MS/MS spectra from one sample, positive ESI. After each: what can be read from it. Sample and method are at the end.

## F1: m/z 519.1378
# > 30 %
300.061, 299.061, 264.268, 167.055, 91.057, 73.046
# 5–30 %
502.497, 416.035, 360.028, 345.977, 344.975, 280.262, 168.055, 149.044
Likely siloxane background ion. A better scan would help confirm this. Confidence 0.93. Elutes at 8.5 min.

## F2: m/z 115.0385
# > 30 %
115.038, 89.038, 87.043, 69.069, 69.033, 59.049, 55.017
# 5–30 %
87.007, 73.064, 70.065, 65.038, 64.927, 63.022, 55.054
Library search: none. Formula: undetermined. Neutral losses: CO to 87.043, C2H4 to 87.007, CH2O2 to 69.033, C2H4O2 to 55.017. By mass alone: 87.043 C4H7O2+, 87.007 C3H3O3+, 69.033 C4H5O+, 65.038 C5H5+, 63.022 C5H3+, 59.049 C3H7O+, 55.054 C4H7+, 55.017 C3H3O+. Elutes at 8.5 min.

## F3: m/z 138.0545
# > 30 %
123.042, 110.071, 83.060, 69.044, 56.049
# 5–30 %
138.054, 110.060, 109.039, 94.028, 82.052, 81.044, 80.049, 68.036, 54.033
Ion formula C7H8NO2+; adduct and structure open. Some main peaks are unassigned, so the spectrum may be mixed. Elutes at 8.5 min.

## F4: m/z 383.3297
# > 30 %
383.329 [precursor]
# 5–30 %
327.077, 247.241 [C18H31+], 157.100 [C12H13+], 109.100 [C8H13+], 95.085 [C7H11+], 81.069 [C6H9+], 57.069 [C4H9+]
# ≤ 5 %
183.049, 175.111 [C12H15O+], 163.147 [C12H19+], 123.116 [C9H15+], 107.048 [C7H7O+], 83.085 [C6H11+]
Tentatively 3,5-cholestadien-7-one, CC(C)CCCC(C)C1CCC2C3C(=O)C=C4C=CCCC4(C)C3CCC12C or a related isomer (C27H42O, [M+H]+). Class: Steroids and steroid derivatives. Confidence 0.51. Elutes at 8.5 min.
Chance of each structure for C27H42O [M+H]+: 0.41 3,5-cholestadien-7-one, CC(C)CCCC(C)C1CCC2C3C(=O)C=C4C=CCCC4(C)C3CCC12C | 0.20 CC(C)CCCC(C)C1CCC2C3=CC=C4CC(=O)CCC4(C)C3CCC21C | 0.06 CC(C)CCCC(C)C1CCC2C3=CC(=O)C4CC=CCC4(C)C3CCC21C | 0.33 other

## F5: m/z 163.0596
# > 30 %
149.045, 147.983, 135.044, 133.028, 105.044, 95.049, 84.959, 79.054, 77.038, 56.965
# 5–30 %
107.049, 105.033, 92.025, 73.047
Best ion formula, uncertain: C6H11O5+. Elutes at 8.5 min.

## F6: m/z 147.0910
# > 30 %
147.091 [precursor]
# 5–30 %
132.067 [C8H8N2+•], 119.085, 105.069 [C8H9+ (loss of CH2N2)], 91.054 [C7H7+ (loss of C2H4N2)]
# ≤ 5 %
131.059 [C8H7N2+ (loss of CH4)], 120.080 [C8H10N+ (loss of HCN)], 119.029, 103.053 [C8H7+ (loss of CH4N2)], 84.044, 79.054 [C6H7+ (loss of C3H4N2)], 56.964, 55.054 [C4H7+ (loss of C5H4N2)], 55.017
Tentatively Dimethylbenzimidazole, Cc1cc2nc[nH]c2cc1C (C9H10N2, [M+H]+). Confidence 0.58. Elutes at 8.5 min.
Chance of each structure for C9H10N2 [M+H]+: 0.58 Dimethylbenzimidazole, Cc1cc2nc[nH]c2cc1C | 0.05 5-methyl-1,5-dihydrocyclohepta[d]imidazole, CC1C=CC=c2[nH]cnc2=C1 | 0.37 other

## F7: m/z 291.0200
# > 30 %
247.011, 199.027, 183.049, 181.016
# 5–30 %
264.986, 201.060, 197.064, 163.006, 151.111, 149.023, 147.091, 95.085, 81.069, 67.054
Likely metal adduct ion. A better scan would help confirm this. Confidence 0.72. Elutes at 8.5 min.

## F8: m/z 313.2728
# > 30 %
313.272 [precursor], 299.060, 71.085 [C5H11+], 57.069 [C4H9+], 57.033 [C3H5O+]
# 5–30 %
283.029, 109.100 [C8H13+], 95.085 [C7H11+], 85.100 [C6H13+], 83.085 [C6H11+], 81.069 [C6H9+], 69.069 [C5H9+], 67.054 [C5H7+], 55.054 [C4H7+]
Tentatively the lipid MG 16:0 (C19H38O4, [M+H-H2O]+). Confidence 0.63. Elutes at 8.5 min.

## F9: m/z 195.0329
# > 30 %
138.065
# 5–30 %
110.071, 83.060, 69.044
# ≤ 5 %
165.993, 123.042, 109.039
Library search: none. Formula: undetermined. By mass alone: 83.060 C4H7N2+, 69.044 C3H5N2+. Elutes at 8.5 min.

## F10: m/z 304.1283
# > 30 %
130.064 [C9H8N+ indolylmethyl (quinolinium)]
# 5–30 %
158.059 [C10H8NO+], 147.076 [C5H11N2O3+], 130.049 [C5H8NO3+], 129.065 [C5H9N2O2+], 84.044 [C4H6NO+]
# ≤ 5 %
241.096, 213.101, 175.085, 101.070, 83.060
[M+H]+ of C15H17N3O4, probably indol-3-ylacetylglutamine, NC(=O)CCC(NC(=O)Cc1c[nH]c2ccccc12)C(=O)O. Confidence 0.72. Elutes at 8.5 min.
Chance of each structure for C15H17N3O4 [M+H]+: 0.72 indol-3-ylacetylglutamine, NC(=O)CCC(NC(=O)Cc1c[nH]c2ccccc12)C(=O)O | 0.28 other

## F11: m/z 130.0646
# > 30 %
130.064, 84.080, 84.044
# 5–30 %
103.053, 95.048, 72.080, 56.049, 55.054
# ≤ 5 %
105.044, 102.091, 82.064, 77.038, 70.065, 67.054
Best ion formula, uncertain: C9H8N+. Elutes at 8.5 min.

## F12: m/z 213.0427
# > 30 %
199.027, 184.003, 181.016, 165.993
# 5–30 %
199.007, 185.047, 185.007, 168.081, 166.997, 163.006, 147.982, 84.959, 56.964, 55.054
Probably not a sample metabolite as such: calcium adduct ion, CaC8H13O4+. Confidence 0.80. Elutes at 8.5 min.

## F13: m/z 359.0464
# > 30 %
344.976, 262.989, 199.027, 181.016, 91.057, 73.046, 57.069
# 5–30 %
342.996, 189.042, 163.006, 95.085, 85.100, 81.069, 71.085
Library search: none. Formula: undetermined. By mass alone: 95.085 C7H11+, 85.100 C6H13+, 81.069 C6H9+, 71.085 C5H11+, 57.069 C4H9+. Elutes at 8.5 min.

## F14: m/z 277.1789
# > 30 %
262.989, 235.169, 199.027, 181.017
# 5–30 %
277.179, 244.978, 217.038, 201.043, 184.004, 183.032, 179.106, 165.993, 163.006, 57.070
Ion formula C17H25O3+; adduct and structure open. A better scan would help confirm this. Some main peaks are unassigned, so the spectrum may be mixed. Elutes at 8.5 min.

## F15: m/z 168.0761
# > 30 %
168.078, 140.081 [C6H10N3O+ (loss of CO)], 84.959, 69.044 [C3H5N2+ (loss of C4H5NO2)]
# 5–30 %
154.049, 150.054, 126.054 [C6H8NO2+ (loss of CH2N2)], 122.059, 114.065 [C4H8N3O+ (loss of C3H2O)], 112.086 [C5H10N3+ (loss of C2O2)], 98.059 [C5H8NO+ (loss of C2H2N2O)], 94.064 [C6H8N+ (loss of CH2N2O2)], 85.963, 59.940
Best ion formula, uncertain: C7H10N3O2+. Confidence 0.74. Elutes at 8.5 min.

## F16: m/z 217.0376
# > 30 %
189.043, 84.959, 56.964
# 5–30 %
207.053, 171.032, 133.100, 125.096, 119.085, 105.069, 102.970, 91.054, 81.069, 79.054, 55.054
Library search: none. Formula: undetermined. Neutral losses: CO to 189.043, CH2O2 to 171.032. By mass alone: 81.069 C6H9+, 79.054 C6H7+, 55.054 C4H7+. Elutes at 8.5 min.

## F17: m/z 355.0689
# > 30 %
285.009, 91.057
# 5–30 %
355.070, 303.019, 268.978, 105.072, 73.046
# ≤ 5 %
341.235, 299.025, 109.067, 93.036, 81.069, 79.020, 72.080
Likely siloxane background ion. Confidence 0.95. Elutes at 8.5 min.

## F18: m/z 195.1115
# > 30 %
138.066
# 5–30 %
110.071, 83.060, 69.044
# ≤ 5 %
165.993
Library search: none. Formula: undetermined. By mass alone: 138.066 C6H8N3O+, 83.060 C4H7N2+, 69.044 C3H5N2+. Elutes at 8.5 min.

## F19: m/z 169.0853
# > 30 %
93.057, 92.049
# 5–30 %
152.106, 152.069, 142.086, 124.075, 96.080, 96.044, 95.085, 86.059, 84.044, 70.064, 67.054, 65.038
Ion formula C9H13O3+; adduct and structure open. A better scan would help confirm this. Some main peaks are unassigned, so the spectrum may be mixed. Elutes at 8.5 min.

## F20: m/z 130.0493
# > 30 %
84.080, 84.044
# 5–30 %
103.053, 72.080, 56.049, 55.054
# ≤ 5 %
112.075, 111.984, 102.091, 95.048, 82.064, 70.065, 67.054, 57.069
Likely formula C5H7NO3 ([M+H]+, ion C5H8NO3+). Elutes at 8.5 min.

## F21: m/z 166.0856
# > 30 %
120.080 [C8H10N+ (loss of CH2O2)], 101.949
# 5–30 %
166.085 [precursor], 148.075 [C9H10NO+ (loss of H2O)], 138.090 [C8H12NO+ (loss of CO)], 138.054 [C7H8NO2+ (loss of C2H4)], 120.019 [C7H4O2+•], 119.960, 108.044 [C6H6NO+ (loss of C3H6O)], 106.003, 103.053 [C8H7+ (loss of CH5NO2)], 87.993, 80.049 [C5H6N+ (loss of C4H6O2)], 69.982
Tentatively Phenylalanine, NC(Cc1ccccc1)C(=O)O (C9H11NO2, [M+H]+). Confidence 0.59. Elutes at 8.5 min.
Chance of each structure for C9H11NO2 [M+H]+: 0.59 Phenylalanine, NC(Cc1ccccc1)C(=O)O | 0.41 other

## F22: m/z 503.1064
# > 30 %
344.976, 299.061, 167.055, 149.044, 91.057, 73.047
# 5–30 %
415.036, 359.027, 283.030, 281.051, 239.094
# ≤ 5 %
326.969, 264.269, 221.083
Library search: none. Formula: undetermined. By mass alone: 167.055 C6H7N4O2+, 149.044 C6H5N4O+. Elutes at 8.6 min.

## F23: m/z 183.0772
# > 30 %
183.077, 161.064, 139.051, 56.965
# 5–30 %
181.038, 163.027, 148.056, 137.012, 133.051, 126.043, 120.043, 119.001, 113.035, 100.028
Ion formula C11H12NaO+; adduct and structure open. This ion alone may not settle the call. Some main peaks are unassigned, so the spectrum may be mixed. Elutes at 8.6 min.

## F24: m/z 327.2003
# > 30 %
90.062, 89.059 [C4H9O2+]
# 5–30 %
134.089, 133.085 [C6H13O3+], 72.080
# ≤ 5 %
283.262, 178.115, 177.111, 90.091, 87.043
[M+H]+ of C14H30O8, probably heptaethylene glycol, OCCOCCOCCOCCOCCOCCOCCO. Class: Organooxygen compounds. Confidence 0.85. Elutes at 8.6 min.
Chance of each structure for C14H30O8 [M+H]+: 0.85 heptaethylene glycol, OCCOCCOCCOCCOCCOCCOCCO | 0.15 other

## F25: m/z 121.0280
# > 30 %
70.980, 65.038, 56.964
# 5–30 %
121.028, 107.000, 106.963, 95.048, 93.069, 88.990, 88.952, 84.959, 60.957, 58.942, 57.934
Probably not a sample metabolite as such: calcium adduct ion, CaCH9N2O2+. Confidence 0.55. Elutes at 8.6 min.

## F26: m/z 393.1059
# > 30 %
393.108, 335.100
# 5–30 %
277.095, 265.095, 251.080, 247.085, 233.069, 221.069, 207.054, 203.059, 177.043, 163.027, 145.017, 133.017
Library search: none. Candidate ion formulas, none certain: C13H21N4O8S+ 0.60. Top candidate: [M+H]+ of C13H20N4O8S. Assuming C13H21N4O8S+: main product ions: 335.100 C11H19N4O6S+, 277.095 C9H17N4O4S+, 265.095 C8H17N4O4S+, 251.080 C7H15N4O4S+, 247.085 C8H15N4O3S+, 233.069 C7H13N4O3S+, 221.069 C6H13N4O3S+, 203.059 C6H11N4O2S+. Elutes at 8.6 min.

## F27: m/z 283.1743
# > 30 %
268.978, 89.059 [C4H9O2+]
# 5–30 %
270.993, 135.099, 134.096, 133.085 [C6H13O3+], 95.085 [C7H11+], 84.959, 83.085 [C6H11+], 71.085 [C5H11+], 69.069 [C5H9+], 67.054 [C5H7+], 57.069 [C4H9+], 55.054 [C4H7+]
Tentatively Hexaethylene glycol, OCCOCCOCCOCCOCCOCCO or a related isomer (C12H26O7, [M+H]+). Confidence 0.57. Elutes at 8.6 min.
Chance of each structure for C12H26O7 [M+H]+: 0.33 Hexaethylene glycol, OCCOCCOCCOCCOCCOCCO | 0.67 other

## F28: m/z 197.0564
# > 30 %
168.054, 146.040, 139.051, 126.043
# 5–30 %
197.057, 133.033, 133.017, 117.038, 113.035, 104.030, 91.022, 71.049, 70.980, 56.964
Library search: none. Formula: undetermined. By mass alone: 71.049 C4H7O+. Elutes at 8.6 min.

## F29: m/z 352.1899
# > 30 %
352.190 [precursor], 72.080 [C4H10N+]
# 5–30 %
307.263, 90.091 [C4H12NO+]
Best ion formula, uncertain: C22H26NO3+. A better scan would help confirm this. Confidence 0.69. Elutes at 8.6 min.

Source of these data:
Organism: Homo sapiens
Acquired on: Orbitrap Fusion Lumos
Extract: cold ethanol protein precipitation
Material: plasma (NIST RM 8231 suite)
Method: C18 HSS T3, positive mode
Group: suite 2 material C
Study: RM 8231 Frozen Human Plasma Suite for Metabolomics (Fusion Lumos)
